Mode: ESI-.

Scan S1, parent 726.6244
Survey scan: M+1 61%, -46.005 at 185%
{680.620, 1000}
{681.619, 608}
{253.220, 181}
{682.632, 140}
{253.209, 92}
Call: Composition C43H84NO7-; not identified further. Class: Sphingolipids. A better scan would help confirm this. (p = 0.98). Retention time: 646 s.
Peak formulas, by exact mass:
  m/z 680.620 C42H82NO5-

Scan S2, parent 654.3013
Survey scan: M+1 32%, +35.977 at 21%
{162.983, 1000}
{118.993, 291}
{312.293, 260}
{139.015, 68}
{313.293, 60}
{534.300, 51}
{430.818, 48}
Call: Candidate ion formulas, none certain: C36H43F3N3O3S-, score 0.26. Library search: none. Retention time: 646 s.

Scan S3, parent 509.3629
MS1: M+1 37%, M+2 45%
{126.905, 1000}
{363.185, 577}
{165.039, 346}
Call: Best ion formula, uncertain: C33H49O4-. A better scan would help confirm this. Much of the strong signal is not assigned to this ion. Retention time: 631 s.

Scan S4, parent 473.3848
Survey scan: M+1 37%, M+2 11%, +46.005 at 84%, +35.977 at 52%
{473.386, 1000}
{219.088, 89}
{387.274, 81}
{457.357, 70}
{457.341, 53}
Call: Composition C27H53O6-; not identified further. A better scan would help confirm this. (p = 0.92). Retention time: 642 s.
Peak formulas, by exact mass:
  m/z 219.088 C9H15O6-
  m/z 387.274 C21H39O6-
  m/z 473.386 C27H53O6- precursor

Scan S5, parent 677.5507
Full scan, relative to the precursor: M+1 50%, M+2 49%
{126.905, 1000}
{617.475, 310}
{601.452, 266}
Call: Likely inorganic or metal-containing ion. A better scan would help confirm this. (p = 0.78). Retention time: 629 s.

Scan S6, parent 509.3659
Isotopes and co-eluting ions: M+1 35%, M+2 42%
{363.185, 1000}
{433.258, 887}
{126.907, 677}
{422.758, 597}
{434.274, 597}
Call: Best ion formula, uncertain: C33H49O4-. A better scan would help confirm this. Much of the strong signal is not assigned to this ion. Retention time: 638 s.

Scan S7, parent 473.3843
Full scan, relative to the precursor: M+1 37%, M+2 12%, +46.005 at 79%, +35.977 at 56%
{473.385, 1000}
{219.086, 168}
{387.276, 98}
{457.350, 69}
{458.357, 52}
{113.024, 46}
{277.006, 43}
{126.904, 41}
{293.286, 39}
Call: Composition C27H53O6-; not identified further. A better scan would help confirm this. Retention time: 646 s.

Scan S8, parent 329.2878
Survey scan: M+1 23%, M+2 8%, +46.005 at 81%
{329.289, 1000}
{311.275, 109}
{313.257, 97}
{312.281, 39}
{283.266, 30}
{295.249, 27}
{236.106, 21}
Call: Best ion formula, uncertain: C20H41OS-. A better scan would help confirm this. Retention time: 628 s.

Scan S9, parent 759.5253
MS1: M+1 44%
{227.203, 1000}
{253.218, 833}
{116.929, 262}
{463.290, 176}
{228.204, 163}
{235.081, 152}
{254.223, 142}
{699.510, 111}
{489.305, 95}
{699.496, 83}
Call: Best ion formula, uncertain: C41H75O12-. (p = 0.52). Retention time: 631 s.
Peak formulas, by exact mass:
  m/z 227.203 C14H27O2-
  m/z 253.218 C16H29O2-
  m/z 463.290 C23H43O9-
  m/z 489.305 C25H45O9-

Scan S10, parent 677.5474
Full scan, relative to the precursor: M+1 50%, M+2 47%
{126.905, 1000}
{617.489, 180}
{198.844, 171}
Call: Likely inorganic or metal-containing ion. A better scan would help confirm this. (p = 0.78). Retention time: 640 s.

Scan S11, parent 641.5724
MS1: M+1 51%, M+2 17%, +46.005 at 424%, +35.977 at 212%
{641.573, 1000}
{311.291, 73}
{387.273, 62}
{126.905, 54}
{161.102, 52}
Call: Best ion formula, uncertain: C39H77O6-. A better scan would help confirm this. Retention time: 642 s.

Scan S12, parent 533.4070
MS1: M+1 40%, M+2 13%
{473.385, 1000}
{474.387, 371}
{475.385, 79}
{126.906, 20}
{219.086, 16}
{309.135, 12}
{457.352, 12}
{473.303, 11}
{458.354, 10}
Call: Best ion formula, uncertain: C29H57O8-. Another ion of the same compound would help confirm this. (p = 0.55). Retention time: 634 s.
Peak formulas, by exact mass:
  m/z 473.385 C27H53O6-

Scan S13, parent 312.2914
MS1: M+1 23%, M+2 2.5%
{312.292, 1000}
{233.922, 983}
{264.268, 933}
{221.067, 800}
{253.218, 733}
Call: Composition C19H38NO2-; not identified further. A better scan would help confirm this. Retention time: 638 s.

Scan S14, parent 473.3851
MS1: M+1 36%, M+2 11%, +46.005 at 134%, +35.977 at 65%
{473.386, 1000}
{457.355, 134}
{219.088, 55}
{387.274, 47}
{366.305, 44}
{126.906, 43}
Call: Best ion formula, uncertain: C27H53O6-. A better scan would help confirm this. (p = 0.82). Retention time: 629 s.
Peak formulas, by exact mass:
  m/z 219.088 C9H15O6-
  m/z 457.355 C26H49O6-
  m/z 473.386 C27H53O6- precursor

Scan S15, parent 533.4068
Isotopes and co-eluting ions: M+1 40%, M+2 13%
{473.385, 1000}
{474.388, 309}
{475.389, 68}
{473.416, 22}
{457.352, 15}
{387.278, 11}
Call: Best ion formula, uncertain: C29H57O8-. Another ion of the same compound would help confirm this. (p = 0.58). Retention time: 631 s.
Peak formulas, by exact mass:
  m/z 473.385 C27H53O6-

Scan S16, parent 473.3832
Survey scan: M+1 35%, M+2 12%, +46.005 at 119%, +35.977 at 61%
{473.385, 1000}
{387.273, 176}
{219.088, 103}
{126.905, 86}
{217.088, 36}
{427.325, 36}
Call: Composition C27H53O6-; not identified further. A better scan would help confirm this. Retention time: 635 s.

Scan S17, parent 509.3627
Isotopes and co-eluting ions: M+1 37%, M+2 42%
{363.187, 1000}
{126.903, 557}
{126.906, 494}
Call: Best ion formula, uncertain: C33H49O4-. A better scan would help confirm this. Much of the strong signal is not assigned to this ion. Retention time: 629 s.

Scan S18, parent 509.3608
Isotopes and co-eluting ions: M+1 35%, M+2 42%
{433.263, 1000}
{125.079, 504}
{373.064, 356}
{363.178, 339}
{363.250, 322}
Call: Best ion formula, uncertain: C27H54ClO6-. Another ion of the same compound would help confirm this. Much of the strong signal is not assigned to this ion. Retention time: 648 s.

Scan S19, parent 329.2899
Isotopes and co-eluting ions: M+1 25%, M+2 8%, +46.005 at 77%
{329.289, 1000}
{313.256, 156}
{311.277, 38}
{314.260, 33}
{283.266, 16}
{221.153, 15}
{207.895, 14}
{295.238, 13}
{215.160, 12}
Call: Best ion formula, uncertain: C19H38NO3-. What was isolated is the M+1 isotope of that ion. Retention time: 633 s.

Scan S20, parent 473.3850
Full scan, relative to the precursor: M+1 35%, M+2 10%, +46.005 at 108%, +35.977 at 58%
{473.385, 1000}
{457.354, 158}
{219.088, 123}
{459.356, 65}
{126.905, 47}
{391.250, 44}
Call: Best ion formula, uncertain: C27H53O6-. A better scan would help confirm this. (p = 0.82). Retention time: 637 s.
Peak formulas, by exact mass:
  m/z 219.088 C9H15O6-
  m/z 457.354 C26H49O6-
  m/z 473.385 C27H53O6- precursor

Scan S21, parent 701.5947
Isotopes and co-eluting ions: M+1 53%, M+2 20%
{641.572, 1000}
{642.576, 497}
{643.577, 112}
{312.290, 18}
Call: Best ion formula, uncertain: C41H81O8-. Another ion of the same compound would help confirm this. (p = 0.63). Retention time: 639 s.
Peak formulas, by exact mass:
  m/z 641.572 C39H77O6-

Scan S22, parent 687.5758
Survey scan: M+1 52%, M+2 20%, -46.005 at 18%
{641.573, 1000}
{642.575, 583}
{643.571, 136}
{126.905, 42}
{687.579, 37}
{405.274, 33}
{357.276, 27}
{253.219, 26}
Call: Likely inorganic or metal-containing ion. (p = 0.80). Retention time: 637 s.

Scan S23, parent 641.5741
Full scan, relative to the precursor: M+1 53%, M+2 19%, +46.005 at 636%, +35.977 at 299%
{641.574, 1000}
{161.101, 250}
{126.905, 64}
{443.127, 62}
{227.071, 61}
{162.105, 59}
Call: Best ion formula, uncertain: C39H77O6-. A better scan would help confirm this. Retention time: 631 s.

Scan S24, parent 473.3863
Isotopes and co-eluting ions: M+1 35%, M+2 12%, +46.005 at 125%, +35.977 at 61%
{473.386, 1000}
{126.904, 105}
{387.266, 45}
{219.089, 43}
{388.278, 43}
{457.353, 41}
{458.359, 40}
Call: Composition C27H53O6-; not identified further. A better scan would help confirm this. Retention time: 633 s.

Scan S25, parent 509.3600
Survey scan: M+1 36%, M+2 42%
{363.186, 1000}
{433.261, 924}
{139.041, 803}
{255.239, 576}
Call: Best ion formula, uncertain: C27H54ClO6-. Another ion of the same compound would help confirm this. Much of the strong signal is not assigned to this ion. Retention time: 636 s.

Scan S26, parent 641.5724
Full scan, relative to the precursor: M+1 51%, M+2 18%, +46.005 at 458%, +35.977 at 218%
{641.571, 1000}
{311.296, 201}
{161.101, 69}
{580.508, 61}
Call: Best ion formula, uncertain: C39H77O6-. Class: Glycerolipids. (p = 0.85). Retention time: 640 s.
Peak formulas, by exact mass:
  m/z 311.296 C20H39O2-
  m/z 641.571 C39H77O6- precursor

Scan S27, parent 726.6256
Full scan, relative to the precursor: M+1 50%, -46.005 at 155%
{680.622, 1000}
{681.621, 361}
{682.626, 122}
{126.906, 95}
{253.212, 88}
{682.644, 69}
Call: Composition C43H84NO7-; not identified further. Class: Sphingolipids. A better scan would help confirm this. (p = 0.98). Retention time: 648 s.
Peak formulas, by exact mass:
  m/z 680.622 C42H82NO5-

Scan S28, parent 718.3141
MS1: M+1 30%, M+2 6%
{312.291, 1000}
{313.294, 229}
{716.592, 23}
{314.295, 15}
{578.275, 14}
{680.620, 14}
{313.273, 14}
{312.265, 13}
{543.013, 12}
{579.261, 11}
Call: No confident formula. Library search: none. Retention time: 644 s.

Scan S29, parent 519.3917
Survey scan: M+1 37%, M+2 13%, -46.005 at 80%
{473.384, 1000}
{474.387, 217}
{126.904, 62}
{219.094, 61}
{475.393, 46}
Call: Best ion formula, uncertain: C28H55O8-. (p = 0.60). Retention time: 633 s.
Peak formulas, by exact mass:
  m/z 473.384 C27H53O6-

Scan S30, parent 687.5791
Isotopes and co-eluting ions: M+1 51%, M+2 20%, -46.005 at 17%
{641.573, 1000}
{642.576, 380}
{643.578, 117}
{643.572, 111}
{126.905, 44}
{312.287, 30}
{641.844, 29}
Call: Likely inorganic or metal-containing ion. (p = 0.80). Retention time: 635 s.

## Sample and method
Species: Asparagopsis taxiformis
Instrument: Bruker timsTOF
Preparation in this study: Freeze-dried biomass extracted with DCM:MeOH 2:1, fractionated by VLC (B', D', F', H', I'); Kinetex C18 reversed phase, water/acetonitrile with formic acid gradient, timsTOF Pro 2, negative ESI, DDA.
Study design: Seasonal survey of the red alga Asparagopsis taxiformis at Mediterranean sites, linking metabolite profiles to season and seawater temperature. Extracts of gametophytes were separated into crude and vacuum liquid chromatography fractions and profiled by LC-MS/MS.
Sampling year: 2021
Time: Fall
Material: gametophyte thalli
Data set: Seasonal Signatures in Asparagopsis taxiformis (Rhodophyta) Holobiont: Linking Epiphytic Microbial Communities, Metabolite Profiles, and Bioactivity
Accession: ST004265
